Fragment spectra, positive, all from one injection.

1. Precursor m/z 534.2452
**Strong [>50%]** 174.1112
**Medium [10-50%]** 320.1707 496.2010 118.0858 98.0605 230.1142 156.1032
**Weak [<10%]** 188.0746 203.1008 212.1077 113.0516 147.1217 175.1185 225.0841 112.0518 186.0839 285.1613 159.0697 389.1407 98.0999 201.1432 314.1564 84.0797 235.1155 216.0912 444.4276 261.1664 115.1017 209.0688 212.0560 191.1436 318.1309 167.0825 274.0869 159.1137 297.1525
By mass alone: 118.0858 C5H12NO2+, 98.0605 C5H8NO+, 84.0797 C5H10N+. Eluted at 144 s.

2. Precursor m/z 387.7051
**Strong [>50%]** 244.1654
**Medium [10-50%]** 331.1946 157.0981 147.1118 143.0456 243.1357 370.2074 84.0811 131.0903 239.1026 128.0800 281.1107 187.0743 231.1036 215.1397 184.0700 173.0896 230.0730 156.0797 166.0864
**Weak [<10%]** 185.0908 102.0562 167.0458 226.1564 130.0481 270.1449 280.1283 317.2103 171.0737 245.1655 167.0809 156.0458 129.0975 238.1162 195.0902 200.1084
By mass alone: 147.1118 C6H15N2O2+, 84.0811 C5H10N+. Commonly read as 84.0811 (lysine or pipecolate immonium), though other structures fit. Eluted at 158 s.

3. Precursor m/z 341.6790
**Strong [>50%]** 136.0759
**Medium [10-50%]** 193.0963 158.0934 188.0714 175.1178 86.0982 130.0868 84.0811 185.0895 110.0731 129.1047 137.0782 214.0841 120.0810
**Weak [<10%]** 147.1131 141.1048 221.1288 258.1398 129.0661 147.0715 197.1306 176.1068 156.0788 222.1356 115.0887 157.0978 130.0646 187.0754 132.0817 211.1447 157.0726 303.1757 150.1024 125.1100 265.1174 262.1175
By mass alone: 136.0759 C8H10NO+, 130.0868 C6H12NO2+, 130.0646 C9H8N+, 120.0810 C8H10N+, 84.0811 C5H10N+. Commonly read as 136.0759 (tyrosine immonium), 84.0811 (lysine or pipecolate immonium), though other structures fit. Eluted at 159 s.

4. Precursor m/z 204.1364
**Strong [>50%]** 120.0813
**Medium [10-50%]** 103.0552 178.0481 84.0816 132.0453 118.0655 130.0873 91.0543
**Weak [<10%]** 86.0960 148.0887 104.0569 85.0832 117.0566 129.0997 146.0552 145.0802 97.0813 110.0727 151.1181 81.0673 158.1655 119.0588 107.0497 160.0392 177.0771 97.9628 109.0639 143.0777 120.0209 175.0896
By mass alone: 91.0543 C7H7+, 86.0960 C5H12N+, 84.0816 C5H10N+. Commonly read as 84.0816 (lysine or pipecolate immonium), though other structures fit. Eluted at 160 s.

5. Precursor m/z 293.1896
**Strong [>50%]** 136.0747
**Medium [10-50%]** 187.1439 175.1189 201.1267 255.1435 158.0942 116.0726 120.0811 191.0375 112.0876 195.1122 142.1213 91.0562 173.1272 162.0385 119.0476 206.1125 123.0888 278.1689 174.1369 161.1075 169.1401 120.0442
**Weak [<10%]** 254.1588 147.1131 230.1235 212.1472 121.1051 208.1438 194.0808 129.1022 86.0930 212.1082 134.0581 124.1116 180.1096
Unassigned. Eluted at 178 s.

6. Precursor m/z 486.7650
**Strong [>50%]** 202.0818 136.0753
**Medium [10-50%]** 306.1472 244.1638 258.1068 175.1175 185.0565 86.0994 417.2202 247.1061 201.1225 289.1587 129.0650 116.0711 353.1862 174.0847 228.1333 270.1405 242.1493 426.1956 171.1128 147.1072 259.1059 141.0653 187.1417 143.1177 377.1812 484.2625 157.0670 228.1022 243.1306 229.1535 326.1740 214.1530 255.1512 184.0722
By mass alone: 141.0653 C6H9N2O2+, 129.0650 C5H9N2O2+, 116.0711 C5H10NO2+. Eluted at 180 s.

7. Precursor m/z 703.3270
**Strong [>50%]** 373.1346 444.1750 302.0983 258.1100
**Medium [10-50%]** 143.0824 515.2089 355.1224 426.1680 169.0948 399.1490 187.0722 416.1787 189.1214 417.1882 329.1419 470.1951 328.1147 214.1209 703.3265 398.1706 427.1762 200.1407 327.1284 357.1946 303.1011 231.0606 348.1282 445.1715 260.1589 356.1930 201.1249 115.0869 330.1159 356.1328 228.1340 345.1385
Ion C28H47N8O13+, likely [M+H]+ of C28H46N8O13; structure open. Estimated probability 0.84. Eluted at 182 s.
Peak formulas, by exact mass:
- 115.0869: C5H11N2O+
- 201.1249: C12H15N3+•
- 228.1340: C10H18N3O3+
- 231.0606: C8H11N2O6+
- 258.1100: C11H12N7O+
- 357.1946: C24H25N2O+
- 426.1680: C10H28N5O13+
- 445.1715: C20H29O11+
- 470.1951: C17H32N3O12+
- 703.3265: C28H47N8O13+ (precursor)

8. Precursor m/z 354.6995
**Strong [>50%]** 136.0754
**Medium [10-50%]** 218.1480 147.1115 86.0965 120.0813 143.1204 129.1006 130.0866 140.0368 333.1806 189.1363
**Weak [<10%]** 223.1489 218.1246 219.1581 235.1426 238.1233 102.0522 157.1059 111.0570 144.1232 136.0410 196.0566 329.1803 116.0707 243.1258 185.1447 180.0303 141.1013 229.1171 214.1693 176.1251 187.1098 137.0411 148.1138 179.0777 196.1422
By mass alone: 130.0866 C6H12NO2+, 120.0813 C8H10N+, 116.0707 C5H10NO2+, 86.0965 C5H12N+. Commonly read as 120.0813 (phenylalanine immonium), 86.0965 (leucine or isoleucine immonium), though other structures fit. Eluted at 185 s.

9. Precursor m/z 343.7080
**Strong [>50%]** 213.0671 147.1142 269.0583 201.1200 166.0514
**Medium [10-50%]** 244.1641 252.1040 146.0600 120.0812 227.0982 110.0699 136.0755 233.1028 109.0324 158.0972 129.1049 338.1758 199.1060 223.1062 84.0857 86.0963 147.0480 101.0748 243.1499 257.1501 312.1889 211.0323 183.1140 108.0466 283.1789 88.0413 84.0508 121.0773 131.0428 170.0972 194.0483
By mass alone: 120.0812 C8H10N+, 86.0963 C5H12N+. Commonly read as 120.0812 (phenylalanine immonium), 86.0963 (leucine or isoleucine immonium), though other structures fit. Eluted at 188 s.

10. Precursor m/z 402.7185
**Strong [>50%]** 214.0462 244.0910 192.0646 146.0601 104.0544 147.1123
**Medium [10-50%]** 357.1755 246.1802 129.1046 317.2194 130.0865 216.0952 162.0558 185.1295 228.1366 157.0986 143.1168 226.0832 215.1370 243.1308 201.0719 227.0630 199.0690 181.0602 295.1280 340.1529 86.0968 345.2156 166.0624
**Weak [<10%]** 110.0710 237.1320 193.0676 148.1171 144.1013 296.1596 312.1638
By mass alone: 147.1123 C6H15N2O2+, 130.0865 C6H12NO2+, 86.0968 C5H12N+. Eluted at 189 s.

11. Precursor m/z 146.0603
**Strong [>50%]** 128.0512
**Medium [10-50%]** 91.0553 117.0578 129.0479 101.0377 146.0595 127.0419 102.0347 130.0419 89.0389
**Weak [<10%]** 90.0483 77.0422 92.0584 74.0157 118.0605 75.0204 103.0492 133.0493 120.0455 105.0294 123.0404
Ion formula C9H8NO+; adduct and structure open. May be an in-source fragment. Eluted at 191 s.

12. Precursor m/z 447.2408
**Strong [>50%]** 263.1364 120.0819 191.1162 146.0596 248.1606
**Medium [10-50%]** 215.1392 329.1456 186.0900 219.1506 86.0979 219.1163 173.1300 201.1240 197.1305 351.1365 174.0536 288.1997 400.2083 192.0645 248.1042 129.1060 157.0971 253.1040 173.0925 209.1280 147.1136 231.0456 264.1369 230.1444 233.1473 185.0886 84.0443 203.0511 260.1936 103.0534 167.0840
By mass alone: 103.0534 C8H7+, 84.0443 C4H6NO+. Eluted at 193 s.

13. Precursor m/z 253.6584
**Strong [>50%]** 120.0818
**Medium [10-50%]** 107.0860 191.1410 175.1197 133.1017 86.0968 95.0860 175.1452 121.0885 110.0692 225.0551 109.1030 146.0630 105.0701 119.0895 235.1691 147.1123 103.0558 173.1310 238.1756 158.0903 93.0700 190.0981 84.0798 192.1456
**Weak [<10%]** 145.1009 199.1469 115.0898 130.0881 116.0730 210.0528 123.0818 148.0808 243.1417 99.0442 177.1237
No annotation. Eluted at 194 s.

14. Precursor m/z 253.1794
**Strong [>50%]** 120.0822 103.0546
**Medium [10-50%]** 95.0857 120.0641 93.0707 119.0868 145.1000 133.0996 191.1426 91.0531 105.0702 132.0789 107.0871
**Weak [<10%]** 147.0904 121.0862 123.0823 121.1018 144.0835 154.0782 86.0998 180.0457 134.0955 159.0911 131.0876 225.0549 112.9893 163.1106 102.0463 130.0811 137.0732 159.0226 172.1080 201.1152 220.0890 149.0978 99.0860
By mass alone: 121.1018 C9H13+, 105.0702 C8H9+, 95.0857 C7H11+, 93.0707 C7H9+. Eluted at 196 s.

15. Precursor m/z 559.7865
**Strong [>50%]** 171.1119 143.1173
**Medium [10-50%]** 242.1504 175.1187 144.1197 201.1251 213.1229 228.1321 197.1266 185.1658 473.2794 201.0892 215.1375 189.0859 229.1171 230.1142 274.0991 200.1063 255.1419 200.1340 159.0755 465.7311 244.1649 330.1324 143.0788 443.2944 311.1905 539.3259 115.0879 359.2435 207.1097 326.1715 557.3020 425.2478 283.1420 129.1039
By mass alone: 159.0755 C6H11N2O3+. Eluted at 196 s.

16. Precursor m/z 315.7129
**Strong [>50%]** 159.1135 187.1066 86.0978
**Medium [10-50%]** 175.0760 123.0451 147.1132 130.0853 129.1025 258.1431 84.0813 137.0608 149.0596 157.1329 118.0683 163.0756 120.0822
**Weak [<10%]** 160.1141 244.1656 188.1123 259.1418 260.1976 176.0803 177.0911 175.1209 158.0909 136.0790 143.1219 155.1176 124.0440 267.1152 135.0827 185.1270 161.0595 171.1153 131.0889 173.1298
By mass alone: 84.0813 C5H10N+. Eluted at 197 s.

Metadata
Source: Mus musculus
Mass spectrometer: maXis
Preparation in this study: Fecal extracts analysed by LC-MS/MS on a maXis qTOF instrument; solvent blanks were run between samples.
Run details: method: maXis qTOF, LC-MS/MS; material: feces; time: before antibiotics; treatment: antibiotics (ampicillin, vancomycin, neomycin, metronidazole) and bile acid gavage
Project: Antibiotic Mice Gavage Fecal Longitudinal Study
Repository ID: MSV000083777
